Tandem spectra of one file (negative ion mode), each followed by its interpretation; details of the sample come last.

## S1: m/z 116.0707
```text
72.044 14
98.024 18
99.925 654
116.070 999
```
The ion is C5H10NO2-. May be an in-source fragment. The spectrum may be mixed. RT = 137 s Collision energy 40.

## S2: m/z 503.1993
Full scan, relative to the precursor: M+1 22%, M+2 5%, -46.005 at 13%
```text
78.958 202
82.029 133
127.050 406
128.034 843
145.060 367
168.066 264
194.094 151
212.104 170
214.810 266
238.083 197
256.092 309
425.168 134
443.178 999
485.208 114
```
By mass alone: 145.060 C5H9N2O3-, 128.034 C5H6NO3-. Ranked ion formulas (unconfirmed): C20H31N4O11- (score 0.20, explains 83%). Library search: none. RT = 136 s Collision energy 40.

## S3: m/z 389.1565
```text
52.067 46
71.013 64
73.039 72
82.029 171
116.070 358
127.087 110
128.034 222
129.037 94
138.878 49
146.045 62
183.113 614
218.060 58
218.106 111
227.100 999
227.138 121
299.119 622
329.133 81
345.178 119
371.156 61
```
Mass differences fit C6H10O5 to 227.100. By mass alone: 128.034 C5H6NO3-, 116.070 C5H10NO2-, 73.039 C2H5N2O-, 71.013 C3H3O2-. Ranked ion formulas (unconfirmed): C17H29N2O4S2- (score 0.12, explains 87%); C20H25N2O4S- (score 0.09, explains 87%). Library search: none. RT = 136 s Collision energy 40.

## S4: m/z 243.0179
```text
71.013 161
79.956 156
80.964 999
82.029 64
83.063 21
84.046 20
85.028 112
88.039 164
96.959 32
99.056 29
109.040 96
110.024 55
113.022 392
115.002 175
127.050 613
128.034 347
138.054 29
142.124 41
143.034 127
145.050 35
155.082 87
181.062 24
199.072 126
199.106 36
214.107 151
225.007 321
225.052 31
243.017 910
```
Ion C6H11O8S-, likely [M-H]- of C6H12O8S; structure open. The spectrum may be mixed. RT = 138 s Collision energy 40.
Peaks: 71.013: C3H3O2- loss of C3H8O6S; 80.964: HO3S- loss of C6H10O5; 85.028: C4H5O2- loss of C2H6O6S; 113.022: C5H5O3- loss of CH6O5S; 115.002: C4H3O4- loss of C2H8O4S; 143.034: C6H7O4- loss of H4O4S; 225.007: C6H9O7S- loss of H2O; 243.017: precursor

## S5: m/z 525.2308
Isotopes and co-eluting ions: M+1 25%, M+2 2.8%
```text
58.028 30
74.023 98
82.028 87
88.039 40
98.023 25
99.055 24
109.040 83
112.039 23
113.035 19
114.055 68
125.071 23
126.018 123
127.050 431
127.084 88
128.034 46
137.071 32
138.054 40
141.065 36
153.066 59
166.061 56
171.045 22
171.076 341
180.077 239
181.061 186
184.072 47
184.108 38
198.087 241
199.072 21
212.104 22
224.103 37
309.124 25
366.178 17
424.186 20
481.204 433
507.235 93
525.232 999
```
By mass alone: 128.034 C5H6NO3-, 112.039 C5H6NO2-, 88.039 C3H6NO2-, 74.023 C2H4NO2-, 58.028 C2H4NO-. Formula: undetermined. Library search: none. RT = 136 s Collision energy 40.

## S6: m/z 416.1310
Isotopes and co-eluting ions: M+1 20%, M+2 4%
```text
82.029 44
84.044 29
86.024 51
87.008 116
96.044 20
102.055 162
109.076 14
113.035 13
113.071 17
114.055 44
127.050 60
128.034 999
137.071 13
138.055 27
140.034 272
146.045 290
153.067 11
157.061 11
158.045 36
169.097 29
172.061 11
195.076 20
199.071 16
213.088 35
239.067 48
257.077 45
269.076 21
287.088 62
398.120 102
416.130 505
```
Ion C16H22N3O10-, likely [M-H]- of C16H23N3O10; structure open. RT = 136 s Collision energy 40.
Peaks: 82.029: C4H4NO-; 86.024: C3H4NO2-; 87.008: C3H3O3-; 102.055: C4H8NO2-; 114.055: C5H8NO2-; 127.050: C5H7N2O2-; 128.034: C5H6NO3-; 140.034: C6H6NO3-; 146.045: C5H8NO4-; 239.067: C10H11N2O5- loss of C6H11NO5; 257.077: C10H13N2O6- loss of C6H9NO4; 287.088: C11H15N2O7- loss of C5H7NO3; 398.120: C16H20N3O9- loss of H2O; 416.130: precursor

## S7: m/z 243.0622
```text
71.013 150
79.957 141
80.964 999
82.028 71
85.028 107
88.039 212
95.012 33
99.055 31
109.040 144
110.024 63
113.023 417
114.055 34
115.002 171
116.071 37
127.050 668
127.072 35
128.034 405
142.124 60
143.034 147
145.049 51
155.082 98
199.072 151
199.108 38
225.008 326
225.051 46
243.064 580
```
The ion is C9H11N2O6-. The spectrum may be mixed. RT = 138 s Collision energy 40.
Peaks: 71.013: C3H3O2- loss of C6H8N2O4; 82.028: C4H4NO- loss of C5H7NO5; 85.028: C4H5O2- loss of C5H6N2O4; 88.039: C3H6NO2- loss of C6H5NO4; 109.040: C5H5N2O- loss of C4H6O5; 110.024: C5H4NO2- loss of C4H7NO4; 113.023: C5H5O3- loss of C4H6N2O3; 115.002: C4H3O4- loss of C5H8N2O2; 127.050: C5H7N2O2- loss of C4H4O4; 128.034: C5H6NO3- loss of C4H5NO3; 143.034: C6H7O4- loss of C3H4N2O2; 145.049: C6H9O4- loss of C3H2N2O2; 155.082: C7H11N2O2- loss of C2O4; 199.072: C8H11N2O4- loss of CO2; 225.051: C9H9N2O5- loss of H2O

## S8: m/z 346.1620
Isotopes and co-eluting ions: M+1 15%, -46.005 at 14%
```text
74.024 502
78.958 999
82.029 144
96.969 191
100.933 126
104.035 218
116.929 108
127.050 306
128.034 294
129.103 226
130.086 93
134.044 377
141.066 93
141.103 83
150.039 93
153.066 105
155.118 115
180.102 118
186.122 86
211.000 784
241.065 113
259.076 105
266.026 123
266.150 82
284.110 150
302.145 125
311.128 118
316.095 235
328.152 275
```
Ion formula probably C14H24N3O7-. This spectrum alone may not be enough to confirm it. RT = 136 s Collision energy 40.

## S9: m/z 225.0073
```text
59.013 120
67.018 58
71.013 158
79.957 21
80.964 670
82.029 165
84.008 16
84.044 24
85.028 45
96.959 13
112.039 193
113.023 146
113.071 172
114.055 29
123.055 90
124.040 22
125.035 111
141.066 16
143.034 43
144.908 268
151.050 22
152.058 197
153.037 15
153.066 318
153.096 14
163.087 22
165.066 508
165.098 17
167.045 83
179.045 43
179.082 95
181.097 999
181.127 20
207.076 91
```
Ion formula probably C6H9O7S-. Another ion of the same compound would help confirm this. The spectrum may be mixed. RT = 136 s Collision energy 40.

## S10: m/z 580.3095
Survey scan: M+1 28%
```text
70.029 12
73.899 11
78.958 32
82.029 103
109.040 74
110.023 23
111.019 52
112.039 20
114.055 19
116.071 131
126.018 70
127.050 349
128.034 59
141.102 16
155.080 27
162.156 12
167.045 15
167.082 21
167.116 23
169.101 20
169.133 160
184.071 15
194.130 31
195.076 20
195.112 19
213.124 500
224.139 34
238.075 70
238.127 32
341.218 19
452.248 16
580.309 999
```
By mass alone: 128.034 C5H6NO3-, 116.071 C5H10NO2-, 82.029 C4H4NO-. Formula: undetermined. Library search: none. RT = 138 s Collision energy 40.

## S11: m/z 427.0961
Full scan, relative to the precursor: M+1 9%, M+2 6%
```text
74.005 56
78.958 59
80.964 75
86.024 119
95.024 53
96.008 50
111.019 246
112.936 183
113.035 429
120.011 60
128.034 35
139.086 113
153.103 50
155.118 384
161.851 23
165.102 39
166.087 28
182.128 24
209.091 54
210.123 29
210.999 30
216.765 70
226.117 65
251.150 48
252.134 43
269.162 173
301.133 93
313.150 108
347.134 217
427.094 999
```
By mass alone: 96.008 C4H2NO2-, 86.024 C3H4NO2-. Ranked ion formulas (unconfirmed): C13H23N4O8S2- (score 0.17, explains 93%). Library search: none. RT = 137 s Collision energy 40.

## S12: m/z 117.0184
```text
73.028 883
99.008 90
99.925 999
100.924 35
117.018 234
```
Tentatively Succinic acid, O=C(O)CCC(=O)O (C4H6O4, [M-H]-). The spectrum may be mixed. RT = 136 s Collision energy 40.

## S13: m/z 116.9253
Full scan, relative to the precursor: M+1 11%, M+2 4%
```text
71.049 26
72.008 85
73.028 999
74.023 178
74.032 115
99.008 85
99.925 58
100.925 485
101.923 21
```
Formula: undetermined. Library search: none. RT = 137 s Collision energy 40.

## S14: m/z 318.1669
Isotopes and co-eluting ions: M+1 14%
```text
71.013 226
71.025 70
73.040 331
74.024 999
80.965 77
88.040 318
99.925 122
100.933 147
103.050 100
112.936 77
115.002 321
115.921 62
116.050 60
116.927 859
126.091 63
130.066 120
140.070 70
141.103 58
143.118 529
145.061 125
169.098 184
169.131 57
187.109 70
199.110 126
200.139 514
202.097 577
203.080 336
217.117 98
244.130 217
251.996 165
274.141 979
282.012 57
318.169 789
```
By mass alone: 141.103 C7H13N2O-, 130.066 C9H8N-, 116.050 C8H6N-, 115.002 C4H3O4-, 103.050 C3H7N2O2-, 88.040 C3H6NO2-, 74.024 C2H4NO2-, 73.040 C2H5N2O-, 71.025 C2H3N2O-, 71.013 C3H3O2-. Formula: undetermined. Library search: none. RT = 137 s Collision energy 40.

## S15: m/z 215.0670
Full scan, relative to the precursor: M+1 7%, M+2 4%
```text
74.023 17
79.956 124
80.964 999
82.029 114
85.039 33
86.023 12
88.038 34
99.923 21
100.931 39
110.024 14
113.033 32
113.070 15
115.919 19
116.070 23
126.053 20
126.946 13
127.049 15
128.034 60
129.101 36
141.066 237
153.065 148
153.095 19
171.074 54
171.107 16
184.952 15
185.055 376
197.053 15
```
Ion formula probably C8H11N2O5-. RT = 136 s Collision energy 40.
